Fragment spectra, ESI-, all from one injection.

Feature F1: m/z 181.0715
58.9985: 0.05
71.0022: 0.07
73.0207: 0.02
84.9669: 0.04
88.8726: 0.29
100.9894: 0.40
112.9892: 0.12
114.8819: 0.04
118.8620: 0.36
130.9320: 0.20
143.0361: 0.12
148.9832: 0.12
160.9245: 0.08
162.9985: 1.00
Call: Ion formula C6H13O6-; adduct and structure open. This scan alone may not settle the call. Some main peaks are unassigned, so the spectrum may be mixed. The spectrum may be mixed. Retention time: 1110 s. CE 35.

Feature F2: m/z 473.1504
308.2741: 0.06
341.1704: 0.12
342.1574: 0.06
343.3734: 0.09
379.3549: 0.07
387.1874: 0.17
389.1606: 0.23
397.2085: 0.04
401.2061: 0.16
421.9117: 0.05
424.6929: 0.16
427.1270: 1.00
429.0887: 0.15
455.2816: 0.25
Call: Tentative formulas, best first: C28H23F2N2OS- 0.37. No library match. Retention time: 1166 s. CE 35.

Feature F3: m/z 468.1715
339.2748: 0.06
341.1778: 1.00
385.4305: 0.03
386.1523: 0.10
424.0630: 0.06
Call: Tentatively Gandotinib, Cc1cc(Nc2cc(CN3CCOCC3)c3nc(C)c(Cc4ccc(Cl)cc4F)n3n2)n[nH]1 (C23H25ClFN7O, [M-H]-). Confidence 0.50. Retention time: 1164 s. CE 35.

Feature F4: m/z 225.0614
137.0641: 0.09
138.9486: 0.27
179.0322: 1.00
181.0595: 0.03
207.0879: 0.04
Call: Best ion formula, uncertain: C7H13O8-. This ion alone may not settle the call. Some main peaks are unassigned, so the spectrum may be mixed. Retention time: 1128 s. CE 35.

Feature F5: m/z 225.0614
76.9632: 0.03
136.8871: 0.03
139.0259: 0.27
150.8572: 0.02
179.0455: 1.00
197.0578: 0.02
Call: Best ion formula, uncertain: C7H13O8-. Some main peaks are unassigned, so the spectrum may be mixed. Retention time: 1148 s. CE 35.

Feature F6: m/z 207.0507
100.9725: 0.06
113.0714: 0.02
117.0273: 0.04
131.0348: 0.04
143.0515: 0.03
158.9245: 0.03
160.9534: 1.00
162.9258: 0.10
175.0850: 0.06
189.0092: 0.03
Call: Best ion formula, uncertain: C7H11O7-. This ion alone may not settle the call. Some main peaks are unassigned, so the spectrum may be mixed. Retention time: 1146 s. CE 35.

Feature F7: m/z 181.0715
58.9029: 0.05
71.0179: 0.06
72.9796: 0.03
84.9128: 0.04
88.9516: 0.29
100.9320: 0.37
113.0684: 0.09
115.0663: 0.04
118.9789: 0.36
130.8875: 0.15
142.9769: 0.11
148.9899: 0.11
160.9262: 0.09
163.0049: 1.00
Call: Ion formula C6H13O6-; adduct and structure open. This scan alone may not settle the call. Some main peaks are unassigned, so the spectrum may be mixed. Retention time: 1113 s. CE 35.

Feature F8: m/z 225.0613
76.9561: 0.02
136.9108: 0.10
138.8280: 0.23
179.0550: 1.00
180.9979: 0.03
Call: Losses from the precursor: CH2O2 to 179.0550. Best ion formula, uncertain: C7H13O8-. Retention time: 1125 s. CE 35.

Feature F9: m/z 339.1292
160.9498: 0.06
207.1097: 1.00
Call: Best ion formula, uncertain: C13H23O10-. This ion alone may not settle the call. Retention time: 1156 s. CE 35.

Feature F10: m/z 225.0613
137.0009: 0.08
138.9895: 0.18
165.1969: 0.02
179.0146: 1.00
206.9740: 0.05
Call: Best ion formula, uncertain: C7H13O8-. This scan alone may not settle the call. Some main peaks are unassigned, so the spectrum may be mixed. Retention time: 1122 s. CE 35.

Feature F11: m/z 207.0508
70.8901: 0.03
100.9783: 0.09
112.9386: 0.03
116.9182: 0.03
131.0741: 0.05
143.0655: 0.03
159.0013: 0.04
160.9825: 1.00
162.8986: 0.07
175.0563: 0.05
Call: Best ion formula, uncertain: C7H11O7-. This ion alone may not settle the call. Some main peaks are unassigned, so the spectrum may be mixed. The spectrum may be mixed. Retention time: 1150 s. CE 35.

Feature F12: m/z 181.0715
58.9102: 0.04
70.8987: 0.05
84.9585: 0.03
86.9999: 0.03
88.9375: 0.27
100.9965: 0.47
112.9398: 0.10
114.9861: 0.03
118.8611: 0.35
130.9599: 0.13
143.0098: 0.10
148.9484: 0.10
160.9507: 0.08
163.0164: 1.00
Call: Ion formula C6H13O6-; adduct and structure open. This scan alone may not settle the call. Some main peaks are unassigned, so the spectrum may be mixed. Retention time: 1139 s. CE 35.

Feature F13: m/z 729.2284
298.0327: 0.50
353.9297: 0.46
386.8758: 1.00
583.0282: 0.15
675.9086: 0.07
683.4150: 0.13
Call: Tentative formulas, best first: C23H46N4O18PS- 0.17. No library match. Retention time: 1113 s. CE 35.

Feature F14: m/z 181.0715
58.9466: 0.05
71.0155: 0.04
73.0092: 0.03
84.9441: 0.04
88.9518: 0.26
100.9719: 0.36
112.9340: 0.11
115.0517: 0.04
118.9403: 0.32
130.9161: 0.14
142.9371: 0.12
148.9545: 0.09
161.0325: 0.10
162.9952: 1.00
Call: Best ion formula, uncertain: C6H13O6-. Some main peaks are unassigned, so the spectrum may be mixed. Retention time: 1141 s. CE 35.

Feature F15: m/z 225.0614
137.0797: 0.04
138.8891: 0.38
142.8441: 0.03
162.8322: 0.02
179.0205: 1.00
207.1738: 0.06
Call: Losses from the precursor: C2H6O to 179.0205. Best ion formula, uncertain: C7H13O8-. Confidence 0.78. The spectrum may be mixed. Retention time: 1151 s. CE 35.

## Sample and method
Listed for the study as a whole: Petroselinum crispum, blank sample
MS platform: LTQ-FT (Thermo Fisher Scientific)
Sample metadata: tissue: root; cultivar: Paramount; organism: Petroselinum crispum; treatment: cultivation shelf grown, 34S labeled
Project: LC-MS analysis of parsley
